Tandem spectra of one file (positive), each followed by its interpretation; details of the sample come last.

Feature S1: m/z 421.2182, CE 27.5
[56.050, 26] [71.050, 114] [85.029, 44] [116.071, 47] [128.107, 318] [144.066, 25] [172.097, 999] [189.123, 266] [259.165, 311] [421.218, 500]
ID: Neutral losses: C6H10O5 to 259.165. Ranked ion formulas (unconfirmed): C18H33N2O9+, score 0.67. Under C18H33N2O9+: main product ions: 259.165 C12H23N2O4+, 189.123 C8H17N2O3+, 172.097 C8H14NO3+, 128.107 C7H14NO+, 116.071 C5H10NO2+, 85.029 C4H5O2+, 71.050 C4H7O+. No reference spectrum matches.

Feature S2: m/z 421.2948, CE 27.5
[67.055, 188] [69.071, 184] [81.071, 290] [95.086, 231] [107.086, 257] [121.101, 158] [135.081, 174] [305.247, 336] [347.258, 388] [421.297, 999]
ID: Tentative composition C25H41O5+.
Annotated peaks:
- 67.055 C5H7+
- 69.071 C5H9+
- 81.071 C6H9+
- 95.086 C7H11+
- 107.086 C8H11+
- 121.101 C9H13+
- 135.081 C9H11O+
- 305.247 C20H33O2+
- 347.258 C22H35O3+
- 421.297 C25H41O5+ precursor

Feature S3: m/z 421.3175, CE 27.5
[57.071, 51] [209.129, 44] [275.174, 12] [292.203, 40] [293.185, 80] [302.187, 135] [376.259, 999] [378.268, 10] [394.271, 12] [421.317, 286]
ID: Neutral losses: C2H7N to 376.259. Ranked ion formulas (unconfirmed): C23H41N4O3+, score 0.61. The first would be C23H40N4O3 as [M+H]+. Under C23H41N4O3+: assigned ions: 376.259 C21H34N3O3+, 293.185 C16H25N2O3+, 292.203 C16H26N3O2+, 209.129 C11H17N2O2+, 57.071 C4H9+. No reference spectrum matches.

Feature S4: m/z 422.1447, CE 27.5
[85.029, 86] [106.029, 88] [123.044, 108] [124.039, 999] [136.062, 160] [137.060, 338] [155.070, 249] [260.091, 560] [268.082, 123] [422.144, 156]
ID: Neutral losses: C6H10O5 to 260.091. Ranked ion formulas (unconfirmed): C20H24NO9+, score 0.83. The first would be C20H20O9 as [M+NH4]+. Under C20H24NO9+: fragment formulas: 268.082 C12H14NO6+, 260.091 C14H14NO4+, 155.070 C8H11O3+, 137.060 C8H9O2+, 123.044 C7H7O2+, 85.029 C4H5O2+. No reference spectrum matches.

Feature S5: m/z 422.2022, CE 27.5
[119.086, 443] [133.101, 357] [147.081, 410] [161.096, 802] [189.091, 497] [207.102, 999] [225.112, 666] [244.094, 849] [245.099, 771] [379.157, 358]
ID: Tentative composition C18H32NO10+.
Annotated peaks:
- 119.086 C9H11+
- 133.101 C10H13+
- 147.081 C10H11O+
- 161.096 C11H13O+
- 189.091 C12H13O2+
- 207.102 C12H15O3+
- 225.112 C12H17O4+
- 244.094 C11H16O6+•

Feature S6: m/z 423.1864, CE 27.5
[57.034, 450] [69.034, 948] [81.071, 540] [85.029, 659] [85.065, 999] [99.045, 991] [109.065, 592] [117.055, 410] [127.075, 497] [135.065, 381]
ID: Ion C18H31O11+, likely [M+H]+ of C18H30O11; structure open.
Annotated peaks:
- 57.034 C3H5O+
- 69.034 C4H5O+
- 81.071 C6H9+
- 85.029 C4H5O2+
- 85.065 C5H9O+
- 99.045 C5H7O2+
- 109.065 C7H9O+
- 117.055 C5H9O3+
- 127.075 C7H11O2+
- 135.065 C5H11O4+
Candidates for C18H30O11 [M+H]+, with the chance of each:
- CC1(C)OC2OC(COC3OC(CO)C(O)C(O)C3O)C3OC(C)(C)OC3C2O1: 0.05
- C=CCOC1OC(CO)C(OC2OC(CO)C3OC(C)(C)OC3C2O)C(O)C1O: 0.04
- CC1(C)OC2OC(COC3OC(C(O)CO)C(O)C3O)C3OC(C)(C)OC3C2O1: 0.03
- other: 0.88

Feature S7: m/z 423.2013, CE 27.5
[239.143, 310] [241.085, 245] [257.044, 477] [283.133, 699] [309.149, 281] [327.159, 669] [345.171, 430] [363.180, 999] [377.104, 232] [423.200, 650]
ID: Ion C22H31O8+, likely [M+H]+ of C22H30O8; structure open. Class: Prenol lipids.
Annotated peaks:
- 239.143 C17H19O+
- 309.149 C20H21O3+
- 327.159 C20H23O4+
- 345.171 C20H25O5+
- 363.180 C20H27O6+
- 423.200 C22H31O8+ precursor
Candidates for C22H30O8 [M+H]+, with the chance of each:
- CC(=O)OCC1(C)CCC2OC(=O)C34CC(CC(O)C3C23COC(O)C13)C(C)C4=O: 0.20
- other: 0.80

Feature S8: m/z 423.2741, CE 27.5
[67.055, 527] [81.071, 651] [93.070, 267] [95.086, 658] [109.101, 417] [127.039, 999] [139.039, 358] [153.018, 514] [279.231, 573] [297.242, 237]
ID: Ion C24H39O6+, likely [M+H]+ of C24H38O6; structure open.
Annotated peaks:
- 67.055 C5H7+
- 81.071 C6H9+
- 93.070 C7H9+
- 95.086 C7H11+
- 109.101 C8H13+
- 127.039 C6H7O3+
- 139.039 C7H7O3+
- 153.018 C7H5O4+
- 279.231 C18H31O2+
- 297.242 C18H33O3+

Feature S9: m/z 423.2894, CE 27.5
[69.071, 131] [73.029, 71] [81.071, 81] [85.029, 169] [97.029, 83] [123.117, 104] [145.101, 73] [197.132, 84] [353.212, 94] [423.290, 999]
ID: By mass alone: 123.117 C9H15+, 97.029 C5H5O2+. No formula scored well. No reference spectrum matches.

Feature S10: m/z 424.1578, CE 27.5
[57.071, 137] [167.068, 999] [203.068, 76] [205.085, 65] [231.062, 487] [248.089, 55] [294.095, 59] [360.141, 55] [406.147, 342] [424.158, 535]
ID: Neutral losses: H2O to 406.147. No formula scored well. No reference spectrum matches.

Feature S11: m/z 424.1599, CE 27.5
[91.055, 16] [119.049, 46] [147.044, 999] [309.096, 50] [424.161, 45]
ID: Tentative composition C20H26NO9+.
Annotated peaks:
- 119.049 C8H7O+
- 147.044 C9H7O2+
- 309.096 C15H17O7+
- 424.161 C20H26NO9+ precursor

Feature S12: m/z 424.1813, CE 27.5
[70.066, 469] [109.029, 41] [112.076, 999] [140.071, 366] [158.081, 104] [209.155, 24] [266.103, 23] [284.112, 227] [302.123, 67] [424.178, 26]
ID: By mass alone: 158.081 C7H12NO3+, 140.071 C7H10NO2+, 112.076 C6H10NO+. No formula scored well. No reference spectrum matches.

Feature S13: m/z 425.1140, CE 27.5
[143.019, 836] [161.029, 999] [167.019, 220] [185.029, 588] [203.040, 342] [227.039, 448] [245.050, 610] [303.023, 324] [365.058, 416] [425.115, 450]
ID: Neutral losses: C6H12O6 to 245.050. No formula scored well. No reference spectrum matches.

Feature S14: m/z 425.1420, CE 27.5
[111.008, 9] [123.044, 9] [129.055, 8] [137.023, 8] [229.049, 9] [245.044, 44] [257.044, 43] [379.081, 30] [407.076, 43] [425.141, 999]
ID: By mass alone: 129.055 C6H9O3+, 123.044 C7H7O2+, 111.008 C5H3O3+. No formula scored well. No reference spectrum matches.

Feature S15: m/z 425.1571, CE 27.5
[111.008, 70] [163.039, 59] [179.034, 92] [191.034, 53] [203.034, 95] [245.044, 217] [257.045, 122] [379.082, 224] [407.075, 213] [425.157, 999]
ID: Tentative composition C22H26NaO7+.
Annotated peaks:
- 111.008 C5H3O3+
- 163.039 C9H7O3+
- 179.034 C9H7O4+
- 191.034 C10H7O4+
- 203.034 C11H7O4+
- 245.044 C13H9O5+
- 257.045 C14H9O5+
- 425.157 C22H26NaO7+ precursor

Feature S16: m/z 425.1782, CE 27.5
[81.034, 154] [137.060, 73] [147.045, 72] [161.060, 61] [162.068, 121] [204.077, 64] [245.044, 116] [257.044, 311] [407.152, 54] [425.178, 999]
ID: Tentative composition C19H30NaO9+. The call may need more than this one scan.
Annotated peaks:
- 81.034 C5H5O+
- 137.060 C8H9O2+
- 147.045 C9H7O2+
- 161.060 C10H9O2+
- 162.068 C10H10O2+•
- 204.077 C10H13NaO3+•
- 425.178 C19H30NaO9+ precursor
Candidates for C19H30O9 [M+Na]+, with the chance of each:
- C=CC(C)(CCC=C(C)C)OC1OC(COC(=O)CC(=O)O)C(O)C(O)C1O: 0.31
- CC(C)=CCCC(C)=CCOC1OC(COC(=O)CC(=O)O)C(O)C(O)C1O: 0.11
- other: 0.58

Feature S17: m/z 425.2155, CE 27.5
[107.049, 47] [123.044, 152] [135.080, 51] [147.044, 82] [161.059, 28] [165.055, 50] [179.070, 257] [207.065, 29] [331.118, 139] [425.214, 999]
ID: By mass alone: 135.080 C9H11O+, 123.044 C7H7O2+, 107.049 C7H7O+. No formula scored well. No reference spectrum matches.

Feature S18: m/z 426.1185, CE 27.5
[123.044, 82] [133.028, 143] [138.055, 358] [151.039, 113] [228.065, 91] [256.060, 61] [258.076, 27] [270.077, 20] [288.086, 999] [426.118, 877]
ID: By mass alone: 138.055 C7H8NO2+, 123.044 C7H7O2+. No formula scored well. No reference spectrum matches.

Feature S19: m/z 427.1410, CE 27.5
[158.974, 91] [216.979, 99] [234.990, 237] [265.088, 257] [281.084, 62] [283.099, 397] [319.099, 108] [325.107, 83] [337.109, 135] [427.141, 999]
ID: Neutral losses: C6H10O4 to 281.084, C6H10O5 to 265.088. No formula scored well. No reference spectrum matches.

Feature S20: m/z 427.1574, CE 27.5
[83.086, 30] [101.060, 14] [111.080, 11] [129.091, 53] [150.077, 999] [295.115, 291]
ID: Tentative composition C16H23N6O8+.
Annotated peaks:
- 129.091 C7H13O2+
- 150.077 C6H8N5+
- 295.115 C11H15N6O4+
Candidates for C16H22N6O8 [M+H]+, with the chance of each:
- CC(O)C(NC(=O)N(C)c1ncnc2c1ncn2C1OC(CO)C(O)C1O)C(=O)O: 0.46
- other: 0.54

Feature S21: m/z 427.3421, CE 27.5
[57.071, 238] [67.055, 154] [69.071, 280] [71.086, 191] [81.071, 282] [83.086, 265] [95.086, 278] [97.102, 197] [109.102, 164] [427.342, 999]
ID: Tentative composition C25H47O5+.
Annotated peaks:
- 57.071 C4H9+
- 67.055 C5H7+
- 69.071 C5H9+
- 71.086 C5H11+
- 81.071 C6H9+
- 83.086 C6H11+
- 95.086 C7H11+
- 97.102 C7H13+
- 109.102 C8H13+
- 427.342 C25H47O5+ precursor

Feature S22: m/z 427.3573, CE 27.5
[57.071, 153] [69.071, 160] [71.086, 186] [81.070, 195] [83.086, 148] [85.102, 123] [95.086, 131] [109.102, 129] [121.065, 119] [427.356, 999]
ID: Ion C29H47O2+, likely [M+H]+ of C29H46O2; structure open. Class: Steroids and steroid derivatives.
Annotated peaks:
- 57.071 C4H9+
- 69.071 C5H9+
- 71.086 C5H11+
- 81.070 C6H9+
- 83.086 C6H11+
- 85.102 C6H13+
- 95.086 C7H11+
- 109.102 C8H13+
- 121.065 C8H9O+
- 427.356 C29H47O2+ precursor
Candidates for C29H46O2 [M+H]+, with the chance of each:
- Stigmast-4-ene-3,6-dione, CCC(CCC(C)C1CCC2C3CC(=O)C4=CC(=O)CCC4(C)C3CCC12C)C(C)C: 0.48
- Stigmast-5-ene-3,7-dione, CCC(CCC(C)C1CCC2C3C(=O)C=C4CC(=O)CCC4(C)C3CCC12C)C(C)C: 0.03
- CCC(CCC(C)C1CCC2C3CCC4=CC(=O)CC(=O)C4(C)C3CCC12C)C(C)C: 0.03
- other: 0.46

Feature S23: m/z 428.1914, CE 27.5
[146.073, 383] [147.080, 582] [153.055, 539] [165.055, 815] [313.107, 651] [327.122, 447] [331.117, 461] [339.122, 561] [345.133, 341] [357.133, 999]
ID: Ion C20H30NO9+, likely [M+NH4]+ of C20H26O9; structure open.
Annotated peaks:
- 146.073 C10H10O+•
- 147.080 C10H11O+
- 153.055 C8H9O3+
- 165.055 C9H9O3+
- 313.107 C18H17O5+
- 327.122 C19H19O5+
- 331.117 C18H19O6+
- 339.122 C20H19O5+
- 345.133 C19H21O6+
- 357.133 C20H21O6+

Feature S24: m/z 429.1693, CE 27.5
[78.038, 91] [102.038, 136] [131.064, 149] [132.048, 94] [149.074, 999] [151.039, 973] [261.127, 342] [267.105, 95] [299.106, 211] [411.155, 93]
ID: Ion C19H29N2O7S+, likely [M+H]+ of C19H28N2O7S; structure open.
Annotated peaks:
- 78.038 C2H8NS+
- 102.038 C4H8NS+
- 131.064 C5H11N2S+
- 132.048 C5H10NOS+
- 149.074 C5H13N2OS+
- 151.039 C8H7O3+
- 261.127 C11H21N2O3S+
- 267.105 C14H19O3S+
- 299.106 C13H19N2O4S+

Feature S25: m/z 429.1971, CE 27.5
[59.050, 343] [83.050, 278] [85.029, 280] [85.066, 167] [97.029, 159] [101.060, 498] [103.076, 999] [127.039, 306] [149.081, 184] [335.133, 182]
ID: Tentative composition C17H33O12+.
Annotated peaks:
- 59.050 C3H7O+
- 83.050 C5H7O+
- 85.029 C4H5O2+
- 85.066 C5H9O+
- 97.029 C5H5O2+
- 101.060 C5H9O2+
- 103.076 C5H11O2+
- 127.039 C6H7O3+
- 149.081 C6H13O4+
- 335.133 C14H23O9+

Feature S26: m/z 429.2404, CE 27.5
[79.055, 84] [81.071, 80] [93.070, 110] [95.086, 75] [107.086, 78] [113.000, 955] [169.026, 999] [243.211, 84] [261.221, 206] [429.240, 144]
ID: Ranked ion formulas (unconfirmed): C22H38O6P+, score 0.60. The first would be C22H37O6P as [M+H]+. Under C22H38O6P+: main product ions: 261.221 C18H29O+, 243.211 C18H27+, 169.026 C4H10O5P+, 113.000 CH6O4P+, 107.086 C8H11+, 95.086 C7H11+, 93.070 C7H9+, 81.071 C6H9+, 79.055 C6H7+. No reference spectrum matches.

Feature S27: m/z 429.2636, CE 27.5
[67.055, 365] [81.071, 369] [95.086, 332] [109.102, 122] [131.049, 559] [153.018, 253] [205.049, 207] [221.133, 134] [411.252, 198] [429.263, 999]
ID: Ion C26H37O5+, likely [M+H]+ of C26H36O5; structure open.
Annotated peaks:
- 67.055 C5H7+
- 81.071 C6H9+
- 95.086 C7H11+
- 109.102 C8H13+
- 131.049 C9H7O+
- 153.018 C7H5O4+
- 205.049 C11H9O4+
- 221.133 C17H17+
- 429.263 C26H37O5+ precursor
Candidates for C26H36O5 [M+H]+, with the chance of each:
- O=c1cc(CCCCCCCC=CCC=CCCCCCO)oc2cc(O)cc(O)c12 (in silico): 0.12
- CCC=CCC=CCC=CCCCCCCCC1(O)CC(=O)c2c(O)cc(O)cc2O1: 0.06
- other: 0.82

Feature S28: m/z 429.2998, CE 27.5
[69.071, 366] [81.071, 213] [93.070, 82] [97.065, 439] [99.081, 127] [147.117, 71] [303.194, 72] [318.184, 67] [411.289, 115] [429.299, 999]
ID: Ion C27H41O4+, likely [M+H]+ of C27H40O4; structure open.
Annotated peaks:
- 69.071 C5H9+
- 81.071 C6H9+
- 93.070 C7H9+
- 97.065 C6H9O+
- 99.081 C6H11O+
- 147.117 C11H15+
- 411.289 C27H39O3+
- 429.299 C27H41O4+ precursor
Candidates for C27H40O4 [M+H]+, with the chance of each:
- CC1CCC2(OC1)OC1CC3C4CC(O)C5=CC(=O)CCC5(C)C4CCC3(C)C1C2C: 0.12
- other: 0.88

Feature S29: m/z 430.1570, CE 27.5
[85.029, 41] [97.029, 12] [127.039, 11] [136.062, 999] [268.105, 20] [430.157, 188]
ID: [M+H]+ of C16H23N5O9; a weak lead is Nc1ncnc2c1ncn2C1OC(CO)C(OC2OC(CO)C(O)C(O)C2O)C1O or something close to it. Class: Purine nucleosides.
Annotated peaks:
- 85.029 C4H5O2+
- 136.062 C5H6N5+
- 430.157 C16H24N5O9+ precursor
Candidates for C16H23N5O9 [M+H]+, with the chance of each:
- Nc1ncnc2c1ncn2C1OC(CO)C(OC2OC(CO)C(O)C(O)C2O)C1O: 0.24
- Nc1ncnc2c1ncn2C1OC(COC2OC(CO)C(O)C(O)C2O)C(O)C1O (in silico): 0.07
- other: 0.69

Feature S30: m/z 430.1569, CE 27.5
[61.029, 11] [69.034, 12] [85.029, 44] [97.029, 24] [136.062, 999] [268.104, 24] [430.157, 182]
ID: [M+H]+ of C16H23N5O9; a weak lead is Nc1ncnc2c1ncn2C1OC(CO)C(OC2OC(CO)C(O)C(O)C2O)C1O or something close to it. Class: Purine nucleosides.
Annotated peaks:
- 85.029 C4H5O2+
- 136.062 C5H6N5+
- 430.157 C16H24N5O9+ precursor
Candidates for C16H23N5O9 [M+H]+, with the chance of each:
- Nc1ncnc2c1ncn2C1OC(CO)C(OC2OC(CO)C(O)C(O)C2O)C1O: 0.24
- Nc1ncnc2c1ncn2C1OC(COC2OC(CO)C(O)C(O)C2O)C(O)C1O (in silico): 0.07
- other: 0.69

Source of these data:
Source given for the study: Taxus wallichiana var. chinensis
Acquired on: Q Exactive
Study: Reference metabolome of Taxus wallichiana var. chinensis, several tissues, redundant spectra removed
